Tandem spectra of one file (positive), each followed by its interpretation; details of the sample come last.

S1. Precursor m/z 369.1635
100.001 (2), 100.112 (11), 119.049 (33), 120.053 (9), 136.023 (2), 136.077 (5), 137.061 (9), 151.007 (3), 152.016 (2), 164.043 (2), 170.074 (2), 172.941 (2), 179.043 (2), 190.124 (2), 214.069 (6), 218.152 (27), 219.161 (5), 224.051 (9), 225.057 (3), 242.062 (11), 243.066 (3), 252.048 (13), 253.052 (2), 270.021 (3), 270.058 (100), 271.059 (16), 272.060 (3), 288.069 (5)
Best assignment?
Assigned ions: 270.058 C15H12NO2S+, 252.048 C15H10NOS+, 242.062 C14H12NOS+, 218.152 C14H20NO+, 119.049 C8H7O+, 100.112 C6H14N+. Ion formula probably C21H25N2O2S+. Estimated probability 0.57. tR 248 s.
Candidates for C21H24N2O2S [M+H]+, with the chance of each: Cc1ccc(C(=O)NC(=Cc2cccs2)C(=O)NC2CCCCC2)cc1 (0.20); not listed (0.80)

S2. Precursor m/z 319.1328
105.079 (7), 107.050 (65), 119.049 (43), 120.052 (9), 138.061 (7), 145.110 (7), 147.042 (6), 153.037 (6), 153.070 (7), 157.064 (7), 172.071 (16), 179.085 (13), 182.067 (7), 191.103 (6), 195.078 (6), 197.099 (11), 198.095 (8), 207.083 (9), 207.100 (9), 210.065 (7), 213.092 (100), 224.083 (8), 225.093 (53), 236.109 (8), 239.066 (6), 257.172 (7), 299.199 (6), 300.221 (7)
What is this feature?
Peaks explained: 213.092 C14H13O2+, 107.050 C7H7O+. Ion formula probably C21H19O3+. Estimated probability 0.54. tR 254 s.

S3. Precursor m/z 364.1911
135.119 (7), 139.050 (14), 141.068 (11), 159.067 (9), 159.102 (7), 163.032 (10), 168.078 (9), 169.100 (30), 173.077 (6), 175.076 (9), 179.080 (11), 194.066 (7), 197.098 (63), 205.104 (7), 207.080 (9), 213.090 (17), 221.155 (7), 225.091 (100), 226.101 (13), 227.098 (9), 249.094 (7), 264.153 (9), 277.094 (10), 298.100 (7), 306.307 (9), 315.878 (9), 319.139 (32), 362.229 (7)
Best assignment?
Fragment formulas: 225.091 C15H13O2+, 213.090 C14H13O2+, 169.100 C13H13+. Ion formula probably C23H26NO3+. tR 239 s.

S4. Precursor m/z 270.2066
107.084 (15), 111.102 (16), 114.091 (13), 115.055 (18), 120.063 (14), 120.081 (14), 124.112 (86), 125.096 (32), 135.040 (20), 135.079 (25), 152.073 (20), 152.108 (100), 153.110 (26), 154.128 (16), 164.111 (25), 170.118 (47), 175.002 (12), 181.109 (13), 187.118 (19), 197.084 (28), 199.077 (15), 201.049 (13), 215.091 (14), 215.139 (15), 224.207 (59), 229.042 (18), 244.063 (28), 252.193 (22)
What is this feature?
Assigned ions: 252.193 C15H26NO2+, 170.118 C9H16NO2+, 152.108 C9H14NO+, 135.079 C9H11O+, 125.096 C8H13O+, 124.112 C8H14N+. Likely formula C15H27NO3 ([M+H]+, ion C15H28NO3+). Estimated probability 0.81. tR 264 s.

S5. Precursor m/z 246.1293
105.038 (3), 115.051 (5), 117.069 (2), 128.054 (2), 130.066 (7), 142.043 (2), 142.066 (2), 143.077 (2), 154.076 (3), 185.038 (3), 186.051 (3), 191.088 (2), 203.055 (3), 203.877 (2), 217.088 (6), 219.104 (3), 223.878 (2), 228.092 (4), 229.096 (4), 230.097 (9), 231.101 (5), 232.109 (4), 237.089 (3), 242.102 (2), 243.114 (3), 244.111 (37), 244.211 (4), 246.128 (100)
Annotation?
Candidate ion formulas, none certain: C18H16N+ 0.12. Low-mass fragments fit 117.069 C9H9+. tR 251 s.

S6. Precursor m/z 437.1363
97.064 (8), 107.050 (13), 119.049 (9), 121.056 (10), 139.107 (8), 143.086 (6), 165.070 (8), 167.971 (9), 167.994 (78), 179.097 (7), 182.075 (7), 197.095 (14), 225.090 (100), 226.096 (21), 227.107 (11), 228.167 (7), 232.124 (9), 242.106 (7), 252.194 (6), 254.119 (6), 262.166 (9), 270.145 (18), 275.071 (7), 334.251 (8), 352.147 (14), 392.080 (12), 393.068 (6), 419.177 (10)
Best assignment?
Candidate ion formulas, none certain: C20H25N2O7S+ 0.16. Neutral losses: C2H7N to 392.080. Low-mass fragments fit 143.086 C11H11+, 107.050 C7H7O+. tR 257 s.

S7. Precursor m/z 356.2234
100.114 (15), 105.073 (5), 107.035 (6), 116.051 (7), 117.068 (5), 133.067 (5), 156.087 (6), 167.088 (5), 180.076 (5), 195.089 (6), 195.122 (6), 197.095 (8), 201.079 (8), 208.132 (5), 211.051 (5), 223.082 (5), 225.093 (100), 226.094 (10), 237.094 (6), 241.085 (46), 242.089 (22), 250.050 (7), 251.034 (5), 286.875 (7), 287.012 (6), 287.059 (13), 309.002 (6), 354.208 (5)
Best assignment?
Ion formula probably C22H30NO3+. A better scan would help confirm this. Much of the strong signal is not assigned to this ion. tR 233 s.

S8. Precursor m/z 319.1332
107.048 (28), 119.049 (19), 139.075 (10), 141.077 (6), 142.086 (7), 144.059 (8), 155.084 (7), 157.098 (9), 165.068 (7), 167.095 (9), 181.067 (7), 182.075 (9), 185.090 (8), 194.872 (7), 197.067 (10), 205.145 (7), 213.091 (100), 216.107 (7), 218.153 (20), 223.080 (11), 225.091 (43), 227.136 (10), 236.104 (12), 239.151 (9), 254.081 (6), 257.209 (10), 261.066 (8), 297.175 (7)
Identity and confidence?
Fragments: 225.091 C15H13O2+, 213.091 C14H13O2+, 165.068 C13H9+, 139.075 C8H11O2+, 119.049 C8H7O+, 107.048 C7H7O+. Ion formula probably C21H19O3+. Estimated probability 0.57. tR 253 s.

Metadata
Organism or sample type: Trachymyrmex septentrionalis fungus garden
Mass spectrometer: maXis
Preparation in this study: Fungus garden extracted with DCM:MeOH 2:1; UPLC on Kinetex 1.7 um C18 column (50x2.1 mm) with maXis Q-TOF (Bruker) ESI MS/MS.
Method: C18 UHPLC, maXis Q-TOF ESI
Extract: DCM:MeOH 2:1
Material: fungus garden
Title: 20180213 NSF FGA metadata MassIVE
Keywords: Fungus-growing Ants, Trachymyrmex septentrionalis
